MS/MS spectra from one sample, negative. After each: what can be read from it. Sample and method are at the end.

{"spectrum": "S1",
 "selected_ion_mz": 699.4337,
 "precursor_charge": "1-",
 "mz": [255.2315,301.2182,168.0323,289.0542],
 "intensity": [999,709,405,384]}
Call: Ion formula probably C37H63O12-. A better scan would help confirm this. tR 375 s. Energy setting: 25.

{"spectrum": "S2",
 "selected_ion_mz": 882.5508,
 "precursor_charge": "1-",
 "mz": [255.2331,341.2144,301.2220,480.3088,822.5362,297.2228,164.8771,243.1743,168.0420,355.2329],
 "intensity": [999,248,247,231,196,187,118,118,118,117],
 "assignment": ["C16H31O2-","C25H27N-•","","C23H47NO7P-","","C21H29O-","","C17H23O-","C8H8O4-•","C16H35O8-"]}
Call: Likely formula C46H80NO10P ([M+HCOO]-, ion C47H81NO12P-). Class: Glycerophospholipids. (p = 0.93). tR 371 s. Energy setting: 25.

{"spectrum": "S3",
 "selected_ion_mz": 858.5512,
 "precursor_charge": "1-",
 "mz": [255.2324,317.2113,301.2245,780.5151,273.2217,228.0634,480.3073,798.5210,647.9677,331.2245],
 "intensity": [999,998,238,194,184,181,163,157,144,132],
 "assignment": ["C16H31O2-","C20H29O3-","","","C19H29O-","C6H15NO6P-","","","",""]}
Call: Probably PC 36:4;O2, C44H80NO10P, as [M+HCOO]-. (p = 0.80). tR 362 s. Energy setting: 25.

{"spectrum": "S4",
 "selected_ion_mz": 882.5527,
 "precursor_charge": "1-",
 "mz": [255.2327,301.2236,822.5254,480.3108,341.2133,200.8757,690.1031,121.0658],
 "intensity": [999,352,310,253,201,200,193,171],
 "assignment": ["C16H31O2-","","","C30H42NO4-","","","","C8H9O-"]}
Call: Likely formula C46H80NO10P ([M+HCOO]-, ion C47H81NO12P-). Class: Glycerophospholipids. A better scan would help confirm this. (p = 0.87). tR 363 s. Energy setting: 25.

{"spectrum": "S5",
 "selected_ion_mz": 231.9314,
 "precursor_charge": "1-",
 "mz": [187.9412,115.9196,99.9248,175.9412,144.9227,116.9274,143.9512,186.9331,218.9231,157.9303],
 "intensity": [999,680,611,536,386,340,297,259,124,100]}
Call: Likely inorganic or metal-containing ion. (p = 0.80). tR 374 s. Energy setting: 25.

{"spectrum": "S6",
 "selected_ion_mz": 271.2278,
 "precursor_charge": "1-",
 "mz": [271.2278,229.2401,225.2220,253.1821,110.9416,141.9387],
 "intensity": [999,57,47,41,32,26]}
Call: Ion formula probably C16H31O3-. tR 368 s. Energy setting: 25.

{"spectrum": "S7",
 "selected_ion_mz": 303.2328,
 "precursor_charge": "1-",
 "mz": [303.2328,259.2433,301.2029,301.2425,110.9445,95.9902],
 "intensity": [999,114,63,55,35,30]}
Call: Ion formula probably C20H31O2-. May be an in-source fragment. tR 369 s. Energy setting: 25.

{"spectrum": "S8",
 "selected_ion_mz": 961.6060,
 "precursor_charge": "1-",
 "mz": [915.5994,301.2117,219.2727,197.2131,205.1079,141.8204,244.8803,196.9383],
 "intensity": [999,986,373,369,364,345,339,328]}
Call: Ion formula probably C57H85O12-. This ion alone may not settle the call. Much of the strong signal is not assigned to this ion. tR 373 s. Energy setting: 25.

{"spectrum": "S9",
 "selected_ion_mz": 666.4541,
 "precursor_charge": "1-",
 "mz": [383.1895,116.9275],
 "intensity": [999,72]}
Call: Formula candidates: C44H60NO4- (64% of fragment height). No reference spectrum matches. tR 357 s. Energy setting: 25.

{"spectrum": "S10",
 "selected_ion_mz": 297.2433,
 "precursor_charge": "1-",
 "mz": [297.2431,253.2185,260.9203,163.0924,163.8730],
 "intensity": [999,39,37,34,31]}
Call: The ion is C18H33O3-. A better scan would help confirm this. tR 379 s. Energy setting: 25.

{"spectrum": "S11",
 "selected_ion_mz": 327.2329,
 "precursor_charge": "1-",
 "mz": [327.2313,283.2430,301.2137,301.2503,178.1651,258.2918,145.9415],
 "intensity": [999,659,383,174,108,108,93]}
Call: Ion formula probably C22H31O2-. May be an in-source fragment. tR 359 s. Energy setting: 25.

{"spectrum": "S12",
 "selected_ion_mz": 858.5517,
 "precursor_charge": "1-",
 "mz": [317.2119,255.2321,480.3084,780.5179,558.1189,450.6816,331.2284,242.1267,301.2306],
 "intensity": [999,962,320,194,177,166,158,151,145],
 "assignment": ["C20H29O3-","C16H31O2-","C23H47NO7P-","C43H75NO9P- (loss of C2H6O3)","","","C21H31O3-","",""]}
Call: Tentatively the lipid PC 36:4;O2 (C44H80NO10P, [M+HCOO]-). (p = 0.59). tR 379 s. Energy setting: 25.

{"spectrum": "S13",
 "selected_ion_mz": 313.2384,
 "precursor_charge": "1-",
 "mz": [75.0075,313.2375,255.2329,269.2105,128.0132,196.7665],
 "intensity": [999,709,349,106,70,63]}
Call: Likely formula C18H34O4 ([M-H]-, ion C18H33O4-). tR 376 s. Energy setting: 25.

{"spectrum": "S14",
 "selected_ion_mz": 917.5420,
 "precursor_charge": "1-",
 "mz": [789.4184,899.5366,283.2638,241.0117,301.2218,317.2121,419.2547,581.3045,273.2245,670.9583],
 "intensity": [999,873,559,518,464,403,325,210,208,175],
 "assignment": ["C39H66O14P- (loss of C8H16O)","","C18H35O2-","C6H10O8P-","","C20H29O3-","","","",""]}
Call: Tentatively the lipid PI 36:4 (C45H79O13P, [M+CH3COO]-). A better scan would help confirm this. (p = 0.66). tR 368 s. Energy setting: 25.

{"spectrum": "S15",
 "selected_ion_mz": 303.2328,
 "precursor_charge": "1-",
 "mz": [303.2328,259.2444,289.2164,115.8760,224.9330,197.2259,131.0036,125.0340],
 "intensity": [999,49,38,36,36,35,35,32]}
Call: The ion is C20H31O2-. A better scan would help confirm this. tR 362 s. Energy setting: 25.

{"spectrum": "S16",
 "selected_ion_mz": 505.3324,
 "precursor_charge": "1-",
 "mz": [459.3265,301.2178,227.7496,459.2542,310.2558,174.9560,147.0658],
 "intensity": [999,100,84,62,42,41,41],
 "assignment": ["C32H43O2- (loss of CH2O2)","C20H29O2-","","","","","C6H11O4-"]}
Call: Ion formula probably C33H45O4-. (p = 0.83). tR 375 s. Energy setting: 25.

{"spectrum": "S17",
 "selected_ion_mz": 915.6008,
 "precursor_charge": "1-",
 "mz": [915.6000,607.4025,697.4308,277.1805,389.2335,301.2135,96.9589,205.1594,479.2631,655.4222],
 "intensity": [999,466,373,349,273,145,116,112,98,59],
 "assignment": ["C56H83O10- (precursor)","","C41H61O9-","C17H25O3-","C23H33O5-","","","C14H21O-","","C39H59O8-"]}
Call: The ion is C56H83O10-. Class: Benzene and substituted derivatives. (p = 0.97). tR 367 s. Energy setting: 25.

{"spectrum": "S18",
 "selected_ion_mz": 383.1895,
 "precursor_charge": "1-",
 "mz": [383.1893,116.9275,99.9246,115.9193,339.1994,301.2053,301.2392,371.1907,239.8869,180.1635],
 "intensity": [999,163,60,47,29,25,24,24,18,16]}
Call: Reads as iron adduct ion (FeC16H38NO3Cl-). (p = 0.51). tR 379 s. Energy setting: 25.

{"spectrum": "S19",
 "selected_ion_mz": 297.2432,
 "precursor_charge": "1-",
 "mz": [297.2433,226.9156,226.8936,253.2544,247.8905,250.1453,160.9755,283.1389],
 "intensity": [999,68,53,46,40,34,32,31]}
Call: Ion formula probably C18H33O3-. A better scan would help confirm this. tR 364 s. Energy setting: 25.

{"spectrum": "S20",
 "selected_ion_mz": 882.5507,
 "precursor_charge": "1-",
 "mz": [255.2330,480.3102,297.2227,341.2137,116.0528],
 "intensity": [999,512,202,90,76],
 "assignment": ["C16H31O2-","","C21H29O-","",""]}
Call: Ion formula probably C47H81NO12P-. A better scan would help confirm this. (p = 0.73). tR 377 s. Energy setting: 25.

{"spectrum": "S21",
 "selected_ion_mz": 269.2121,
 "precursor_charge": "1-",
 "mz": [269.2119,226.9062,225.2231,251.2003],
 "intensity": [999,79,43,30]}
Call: The ion is C16H29O3-. tR 371 s. Energy setting: 25.

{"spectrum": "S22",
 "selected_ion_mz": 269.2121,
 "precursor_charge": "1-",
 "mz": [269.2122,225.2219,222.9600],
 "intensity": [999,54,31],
 "assignment": ["C16H29O3- (precursor)","C15H29O- (loss of CO2)",""]}
Call: The ion is C16H29O3-. A better scan would help confirm this. (p = 0.93). tR 361 s. Energy setting: 25.

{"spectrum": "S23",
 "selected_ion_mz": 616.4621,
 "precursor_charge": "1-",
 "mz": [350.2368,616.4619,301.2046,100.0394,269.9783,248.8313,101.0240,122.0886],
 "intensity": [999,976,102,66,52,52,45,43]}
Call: Formula candidates: C34H66NO6S- (62% of fragment height). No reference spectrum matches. tR 378 s. Energy setting: 25.

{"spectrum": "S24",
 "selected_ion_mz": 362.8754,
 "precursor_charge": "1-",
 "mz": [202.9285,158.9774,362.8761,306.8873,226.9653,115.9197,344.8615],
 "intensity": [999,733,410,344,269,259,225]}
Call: Likely inorganic or metal-containing ion. (p = 0.80). tR 372 s. Energy setting: 25.

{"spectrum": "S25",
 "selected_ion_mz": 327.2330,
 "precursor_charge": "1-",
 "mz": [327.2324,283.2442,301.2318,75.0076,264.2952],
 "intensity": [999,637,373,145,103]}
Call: Ion formula probably C22H31O2-. May be an in-source fragment. tR 367 s. Energy setting: 25.

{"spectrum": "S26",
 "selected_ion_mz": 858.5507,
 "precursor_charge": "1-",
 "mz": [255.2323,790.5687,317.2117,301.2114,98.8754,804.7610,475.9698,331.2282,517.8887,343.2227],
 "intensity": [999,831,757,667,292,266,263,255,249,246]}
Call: Tentatively the lipid PC 36:4;O2 (C44H80NO10P, [M+HCOO]-). tR 369 s. Energy setting: 25.

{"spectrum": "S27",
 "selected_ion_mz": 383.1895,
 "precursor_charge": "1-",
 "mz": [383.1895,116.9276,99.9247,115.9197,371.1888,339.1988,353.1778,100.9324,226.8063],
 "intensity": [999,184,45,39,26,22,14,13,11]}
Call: Reads as iron adduct ion (FeC16H38NO3Cl-). (p = 0.51). tR 358 s. Energy setting: 25.

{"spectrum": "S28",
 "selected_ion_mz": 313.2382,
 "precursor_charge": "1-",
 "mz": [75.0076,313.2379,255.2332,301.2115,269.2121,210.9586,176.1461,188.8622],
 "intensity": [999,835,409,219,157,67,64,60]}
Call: Likely formula C18H34O4 ([M-H]-, ion C18H33O4-). tR 368 s. Energy setting: 25.

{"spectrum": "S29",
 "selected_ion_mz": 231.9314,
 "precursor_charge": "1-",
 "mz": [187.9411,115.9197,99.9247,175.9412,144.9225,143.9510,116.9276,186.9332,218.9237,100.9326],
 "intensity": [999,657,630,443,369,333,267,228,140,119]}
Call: Likely inorganic or metal-containing ion. (p = 0.80). tR 365 s. Energy setting: 25.

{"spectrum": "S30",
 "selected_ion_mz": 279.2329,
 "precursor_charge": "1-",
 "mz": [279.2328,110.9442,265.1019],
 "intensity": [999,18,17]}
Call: Ion formula probably C18H31O2-. A better scan would help confirm this. tR 366 s. Energy setting: 25.

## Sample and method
Source: Mus musculus
Acquired on: Thermo Q Exactive Plus Orbitrap
Preparation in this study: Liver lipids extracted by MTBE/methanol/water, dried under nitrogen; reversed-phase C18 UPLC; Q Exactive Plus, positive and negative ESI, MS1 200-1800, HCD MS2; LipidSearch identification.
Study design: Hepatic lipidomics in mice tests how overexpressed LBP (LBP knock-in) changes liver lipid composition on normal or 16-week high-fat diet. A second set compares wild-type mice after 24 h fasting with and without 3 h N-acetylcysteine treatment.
This injection: treatment: 24 h fasting then N-acetylcysteine; time: 3 h NAC; material: liver; genotype: wild type; method: negative mode, reversed phase C18
Data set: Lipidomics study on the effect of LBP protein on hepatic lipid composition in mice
